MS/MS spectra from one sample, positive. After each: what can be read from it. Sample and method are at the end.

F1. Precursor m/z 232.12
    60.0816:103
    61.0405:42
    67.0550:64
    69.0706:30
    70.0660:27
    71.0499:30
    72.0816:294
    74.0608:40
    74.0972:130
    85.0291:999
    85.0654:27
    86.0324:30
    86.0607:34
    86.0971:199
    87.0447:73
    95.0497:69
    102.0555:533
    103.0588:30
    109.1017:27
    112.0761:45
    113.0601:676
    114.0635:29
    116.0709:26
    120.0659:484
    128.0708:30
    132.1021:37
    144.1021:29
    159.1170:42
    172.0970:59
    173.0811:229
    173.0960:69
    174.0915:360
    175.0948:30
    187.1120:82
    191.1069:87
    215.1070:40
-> Low-mass fragments fit 120.0659 C4H10NO3+, 113.0601 C6H9O2+, 102.0555 C4H8NO2+, 95.0497 C6H7O+, 87.0447 C4H7O2+, 86.0971 C5H12N+, 85.0291 C4H5O2+, 74.0972 C4H12N+, 72.0816 C4H10N+, 67.0550 C5H7+, 60.0816 C3H10N+. Retention 5.2 min.

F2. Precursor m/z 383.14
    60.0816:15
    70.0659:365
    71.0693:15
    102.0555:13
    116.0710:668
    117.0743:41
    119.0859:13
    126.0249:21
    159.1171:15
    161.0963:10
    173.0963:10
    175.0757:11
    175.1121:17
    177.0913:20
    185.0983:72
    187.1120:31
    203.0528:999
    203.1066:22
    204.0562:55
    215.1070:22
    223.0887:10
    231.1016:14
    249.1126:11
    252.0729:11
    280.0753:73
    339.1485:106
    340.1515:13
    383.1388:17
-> Low-mass fragments fit 116.0710 C5H10NO2+, 70.0659 C4H8N+. Retention 5.2 min.

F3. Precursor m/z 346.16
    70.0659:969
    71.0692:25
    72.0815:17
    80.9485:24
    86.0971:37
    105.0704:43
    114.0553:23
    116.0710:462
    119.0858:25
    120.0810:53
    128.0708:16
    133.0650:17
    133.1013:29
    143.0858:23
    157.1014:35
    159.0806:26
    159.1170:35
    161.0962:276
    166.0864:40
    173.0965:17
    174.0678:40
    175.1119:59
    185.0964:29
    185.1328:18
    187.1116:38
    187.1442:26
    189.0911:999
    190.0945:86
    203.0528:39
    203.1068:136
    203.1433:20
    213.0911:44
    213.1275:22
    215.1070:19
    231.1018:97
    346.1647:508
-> Low-mass fragments fit 120.0810 C8H10N+, 116.0710 C5H10NO2+, 70.0659 C4H8N+. Retention 5.2 min.

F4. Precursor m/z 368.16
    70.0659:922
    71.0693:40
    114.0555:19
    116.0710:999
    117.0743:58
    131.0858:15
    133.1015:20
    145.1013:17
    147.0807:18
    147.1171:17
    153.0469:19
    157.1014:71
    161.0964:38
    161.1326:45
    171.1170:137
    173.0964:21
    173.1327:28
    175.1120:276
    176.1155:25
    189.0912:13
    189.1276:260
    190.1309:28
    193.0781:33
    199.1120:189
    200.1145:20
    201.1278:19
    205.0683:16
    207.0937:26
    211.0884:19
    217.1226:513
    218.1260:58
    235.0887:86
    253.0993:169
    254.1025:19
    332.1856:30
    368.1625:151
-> Low-mass fragments fit 171.1170 C13H15+, 157.1014 C12H13+, 116.0710 C5H10NO2+, 70.0659 C4H8N+. Retention 5.1 min.

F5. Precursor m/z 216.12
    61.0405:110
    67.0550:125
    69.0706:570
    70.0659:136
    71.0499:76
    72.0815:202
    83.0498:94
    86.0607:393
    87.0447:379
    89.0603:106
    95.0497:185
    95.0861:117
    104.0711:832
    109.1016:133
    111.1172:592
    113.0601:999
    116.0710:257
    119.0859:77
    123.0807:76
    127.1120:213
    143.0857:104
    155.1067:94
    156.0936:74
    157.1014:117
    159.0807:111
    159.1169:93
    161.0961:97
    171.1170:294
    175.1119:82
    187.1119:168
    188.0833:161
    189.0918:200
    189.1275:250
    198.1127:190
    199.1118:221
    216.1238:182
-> Low-mass fragments fit 104.0711 C4H10NO2+, 89.0603 C4H9O2+, 72.0815 C4H10N+. Retention 5.2 min.

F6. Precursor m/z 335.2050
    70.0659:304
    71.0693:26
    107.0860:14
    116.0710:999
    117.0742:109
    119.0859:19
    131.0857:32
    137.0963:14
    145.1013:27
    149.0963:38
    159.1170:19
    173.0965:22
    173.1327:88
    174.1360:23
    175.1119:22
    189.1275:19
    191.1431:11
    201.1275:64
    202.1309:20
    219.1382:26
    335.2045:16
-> Low-mass fragments fit 116.0710 C5H10NO2+, 70.0659 C4H8N+. Retention 5.2 min.

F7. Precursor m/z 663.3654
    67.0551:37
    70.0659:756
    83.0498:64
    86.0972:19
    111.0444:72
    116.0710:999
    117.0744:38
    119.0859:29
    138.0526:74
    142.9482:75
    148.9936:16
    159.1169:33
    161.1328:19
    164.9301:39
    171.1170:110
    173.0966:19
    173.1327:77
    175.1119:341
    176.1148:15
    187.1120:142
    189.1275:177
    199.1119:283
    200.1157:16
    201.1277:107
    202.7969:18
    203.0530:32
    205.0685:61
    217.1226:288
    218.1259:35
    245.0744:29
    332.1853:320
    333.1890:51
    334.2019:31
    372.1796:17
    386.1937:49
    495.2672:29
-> Low-mass fragments fit 171.1170 C13H15+, 116.0710 C5H10NO2+, 111.0444 C6H7O2+, 83.0498 C5H7O+, 70.0659 C4H8N+. Retention 5.2 min.

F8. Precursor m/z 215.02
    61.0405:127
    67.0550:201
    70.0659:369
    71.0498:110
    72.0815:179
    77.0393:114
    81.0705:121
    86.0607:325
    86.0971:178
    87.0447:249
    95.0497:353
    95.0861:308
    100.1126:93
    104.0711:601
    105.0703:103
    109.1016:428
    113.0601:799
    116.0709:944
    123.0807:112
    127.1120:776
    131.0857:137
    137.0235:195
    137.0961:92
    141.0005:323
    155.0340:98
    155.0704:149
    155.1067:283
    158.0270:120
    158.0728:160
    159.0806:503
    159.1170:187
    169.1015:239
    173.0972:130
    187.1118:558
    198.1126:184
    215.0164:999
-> No annotation. Retention 5.2 min.

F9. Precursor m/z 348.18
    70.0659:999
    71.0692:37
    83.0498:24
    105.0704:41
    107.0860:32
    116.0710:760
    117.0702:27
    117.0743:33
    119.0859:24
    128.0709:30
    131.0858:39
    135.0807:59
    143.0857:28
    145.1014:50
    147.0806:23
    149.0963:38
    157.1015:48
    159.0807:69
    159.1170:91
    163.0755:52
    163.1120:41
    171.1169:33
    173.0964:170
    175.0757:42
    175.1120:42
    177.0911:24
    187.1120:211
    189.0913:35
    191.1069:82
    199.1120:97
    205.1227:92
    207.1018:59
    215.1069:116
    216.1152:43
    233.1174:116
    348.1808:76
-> Low-mass fragments fit 159.1170 C12H15+, 116.0710 C5H10NO2+, 70.0659 C4H8N+. Retention 5.1 min.

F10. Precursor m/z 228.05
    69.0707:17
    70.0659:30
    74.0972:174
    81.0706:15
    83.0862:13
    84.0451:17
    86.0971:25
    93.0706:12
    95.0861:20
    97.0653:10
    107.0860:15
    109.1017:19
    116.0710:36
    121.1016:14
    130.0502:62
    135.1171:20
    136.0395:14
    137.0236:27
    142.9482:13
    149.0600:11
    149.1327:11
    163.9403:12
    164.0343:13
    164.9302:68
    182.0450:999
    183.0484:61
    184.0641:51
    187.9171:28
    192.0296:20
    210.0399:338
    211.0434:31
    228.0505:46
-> Low-mass fragments fit 130.0502 C5H8NO3+. Retention 5.2 min.

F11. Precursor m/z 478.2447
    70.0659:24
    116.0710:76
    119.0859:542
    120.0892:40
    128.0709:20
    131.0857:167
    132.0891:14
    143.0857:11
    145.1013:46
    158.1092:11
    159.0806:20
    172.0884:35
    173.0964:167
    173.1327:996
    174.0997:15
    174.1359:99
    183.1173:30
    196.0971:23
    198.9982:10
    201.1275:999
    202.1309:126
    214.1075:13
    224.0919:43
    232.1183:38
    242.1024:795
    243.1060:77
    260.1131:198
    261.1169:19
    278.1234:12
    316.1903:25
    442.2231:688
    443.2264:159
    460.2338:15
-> Low-mass fragments fit 131.0857 C10H11+, 119.0859 C9H11+, 116.0710 C5H10NO2+. Retention 5.2 min.

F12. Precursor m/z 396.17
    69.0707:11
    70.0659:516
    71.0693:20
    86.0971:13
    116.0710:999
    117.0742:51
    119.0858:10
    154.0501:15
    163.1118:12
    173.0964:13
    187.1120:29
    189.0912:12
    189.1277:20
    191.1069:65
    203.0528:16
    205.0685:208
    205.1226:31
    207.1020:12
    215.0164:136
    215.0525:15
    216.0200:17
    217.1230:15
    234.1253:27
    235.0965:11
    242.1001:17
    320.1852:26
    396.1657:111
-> Low-mass fragments fit 116.0710 C5H10NO2+, 70.0659 C4H8N+. Retention 5.2 min.

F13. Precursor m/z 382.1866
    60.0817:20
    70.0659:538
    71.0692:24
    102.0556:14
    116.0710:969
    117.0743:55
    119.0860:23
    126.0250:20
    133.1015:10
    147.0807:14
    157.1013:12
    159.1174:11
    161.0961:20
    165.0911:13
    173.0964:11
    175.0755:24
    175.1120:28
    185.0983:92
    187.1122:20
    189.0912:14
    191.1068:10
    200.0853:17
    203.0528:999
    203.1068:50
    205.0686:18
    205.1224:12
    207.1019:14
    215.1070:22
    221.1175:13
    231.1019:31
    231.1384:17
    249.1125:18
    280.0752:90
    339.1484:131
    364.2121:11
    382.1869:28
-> Low-mass fragments fit 116.0710 C5H10NO2+, 70.0659 C4H8N+. Retention 5.2 min.

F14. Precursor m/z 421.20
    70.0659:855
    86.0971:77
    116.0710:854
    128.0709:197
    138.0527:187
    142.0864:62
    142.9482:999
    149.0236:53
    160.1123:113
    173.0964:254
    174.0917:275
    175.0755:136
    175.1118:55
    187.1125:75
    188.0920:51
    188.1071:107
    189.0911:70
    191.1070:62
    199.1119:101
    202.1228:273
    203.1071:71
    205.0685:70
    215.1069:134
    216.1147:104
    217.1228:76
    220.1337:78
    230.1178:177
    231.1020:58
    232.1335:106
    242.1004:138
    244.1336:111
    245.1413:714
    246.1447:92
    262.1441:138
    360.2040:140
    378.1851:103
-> Low-mass fragments fit 160.1123 C11H14N+, 116.0710 C5H10NO2+, 86.0971 C5H12N+, 70.0659 C4H8N+. Retention 5.3 min.

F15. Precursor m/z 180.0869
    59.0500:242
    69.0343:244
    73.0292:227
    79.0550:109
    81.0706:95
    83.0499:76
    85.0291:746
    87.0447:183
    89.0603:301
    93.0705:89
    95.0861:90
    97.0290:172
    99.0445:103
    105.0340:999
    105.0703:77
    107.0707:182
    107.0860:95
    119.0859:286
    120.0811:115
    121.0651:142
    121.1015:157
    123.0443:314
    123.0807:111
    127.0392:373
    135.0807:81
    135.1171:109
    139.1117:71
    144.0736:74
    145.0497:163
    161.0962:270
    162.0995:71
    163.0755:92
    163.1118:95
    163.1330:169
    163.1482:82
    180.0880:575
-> Low-mass fragments fit 107.0707 C4H11O3+, 89.0603 C4H9O2+, 87.0447 C4H7O2+, 73.0292 C3H5O2+, 59.0500 C3H7O+. Retention 5.2 min.

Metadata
Organism: Aspergillus aculeatus
Instrument: Q Exactive
Data set: FAC-MS A terreus
